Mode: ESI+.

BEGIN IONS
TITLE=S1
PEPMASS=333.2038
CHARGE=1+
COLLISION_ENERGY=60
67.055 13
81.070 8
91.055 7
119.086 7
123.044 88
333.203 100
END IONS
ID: Ranked ion formulas (unconfirmed): C18H30NaO4+ 0.72. Top candidate: [M+Na]+ of C18H30O4. Assuming C18H30NaO4+: fragments: 123.044 C7H7O2+, 119.086 C9H11+, 91.055 C7H7+, 81.070 C6H9+, 67.055 C5H7+. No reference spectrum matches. Eluted at 438 s.

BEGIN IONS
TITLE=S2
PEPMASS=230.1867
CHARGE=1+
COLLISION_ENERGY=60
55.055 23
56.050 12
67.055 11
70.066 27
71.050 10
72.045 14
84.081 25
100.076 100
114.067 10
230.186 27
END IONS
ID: Tentative composition C11H24N3O2+. The spectrum may be mixed. Eluted at 147 s.
Peak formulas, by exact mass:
- 230.186: precursor
- 114.067: C4H8N3O+
- 100.076: C5H10NO+
- 84.081: C5H10N+
- 72.045: C3H6NO+
- 71.050: C4H7O+
- 70.066: C4H8N+
- 67.055: C5H7+
- 56.050: C3H6N+
- 55.055: C4H7+

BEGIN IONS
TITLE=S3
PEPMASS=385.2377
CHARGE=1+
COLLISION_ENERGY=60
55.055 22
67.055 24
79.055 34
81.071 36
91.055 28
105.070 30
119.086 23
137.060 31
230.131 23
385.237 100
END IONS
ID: Fragments with one fitting formula: 119.086 C9H11+, 105.070 C8H9+, 91.055 C7H7+, 81.071 C6H9+, 79.055 C6H7+, 67.055 C5H7+. Possible markers: 91.055 (benzyl or tropylium). No confident formula. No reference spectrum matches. Eluted at 344 s.

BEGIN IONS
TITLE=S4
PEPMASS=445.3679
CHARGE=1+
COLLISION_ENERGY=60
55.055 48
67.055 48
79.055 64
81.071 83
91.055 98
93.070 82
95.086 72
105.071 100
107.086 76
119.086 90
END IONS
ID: Composition C29H49O3+; not identified further. A better scan would help confirm this. Eluted at 396 s.
Peak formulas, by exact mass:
- 119.086: C9H11+
- 107.086: C8H11+
- 105.071: C8H9+
- 95.086: C7H11+
- 93.070: C7H9+
- 91.055: C7H7+
- 81.071: C6H9+
- 79.055: C6H7+
- 67.055: C5H7+
- 55.055: C4H7+

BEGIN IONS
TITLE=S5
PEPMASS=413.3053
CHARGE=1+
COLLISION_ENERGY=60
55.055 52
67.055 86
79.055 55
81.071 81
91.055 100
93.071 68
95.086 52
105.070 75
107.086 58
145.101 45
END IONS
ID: Fragments with one fitting formula: 107.086 C8H11+, 105.070 C8H9+, 95.086 C7H11+, 93.071 C7H9+, 91.055 C7H7+, 81.071 C6H9+, 79.055 C6H7+, 67.055 C5H7+. Possible markers: 91.055 (benzyl or tropylium). No confident formula. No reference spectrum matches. Eluted at 253 s.

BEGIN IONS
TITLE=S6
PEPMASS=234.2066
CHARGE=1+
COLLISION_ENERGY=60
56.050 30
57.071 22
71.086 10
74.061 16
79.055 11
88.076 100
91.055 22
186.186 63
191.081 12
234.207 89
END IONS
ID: C12H28NO3+; most likely C12H27NO3 as [M+H]+. No structure assigned. Likely class: Organonitrogen compounds. Eluted at 208 s.
Peak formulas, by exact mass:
- 234.207: precursor
- 186.186: C11H24NO+ loss of CH4O2
- 91.055: C7H7+
- 88.076: C4H10NO+
- 79.055: C6H7+
- 74.061: C3H8NO+
- 71.086: C5H11+
- 57.071: C4H9+
- 56.050: C3H6N+
Candidates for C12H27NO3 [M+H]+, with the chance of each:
- N,N-bis(2-hydroxyethyl)octan-1-amine oxide, CCCCCCCC[N+]([O-])(CCO)CCO: 0.52
- CCCCC(CC)C[N+]([O-])(CCO)CCO (in silico): 0.03
- none of these: 0.45

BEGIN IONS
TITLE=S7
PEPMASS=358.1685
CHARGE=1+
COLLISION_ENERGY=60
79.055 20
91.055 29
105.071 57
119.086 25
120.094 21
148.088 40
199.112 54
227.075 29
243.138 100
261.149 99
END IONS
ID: Fragments with one fitting formula: 119.086 C9H11+, 105.071 C8H9+, 91.055 C7H7+, 79.055 C6H7+. Possible markers: 91.055 (benzyl or tropylium). No confident formula. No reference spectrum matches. Eluted at 270 s.

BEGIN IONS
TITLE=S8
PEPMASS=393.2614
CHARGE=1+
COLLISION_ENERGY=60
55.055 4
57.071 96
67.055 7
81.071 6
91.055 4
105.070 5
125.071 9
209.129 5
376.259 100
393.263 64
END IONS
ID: Fragments with one fitting formula: 105.070 C8H9+, 81.071 C6H9+, 67.055 C5H7+. No confident formula. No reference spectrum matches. Eluted at 398 s.

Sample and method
Source: Rattus norvegicus
Instrument: Thermo Q Exactive Orbitrap
Material: feces
Health: healthy control
Treatment: normal saline (control)
This injection: sample source: normal saline; chromatography: Reversed phase; ACQUITY UPLC HSS T3 (100 x 2.1mm, 1.8um); duration: 2 weeks
Data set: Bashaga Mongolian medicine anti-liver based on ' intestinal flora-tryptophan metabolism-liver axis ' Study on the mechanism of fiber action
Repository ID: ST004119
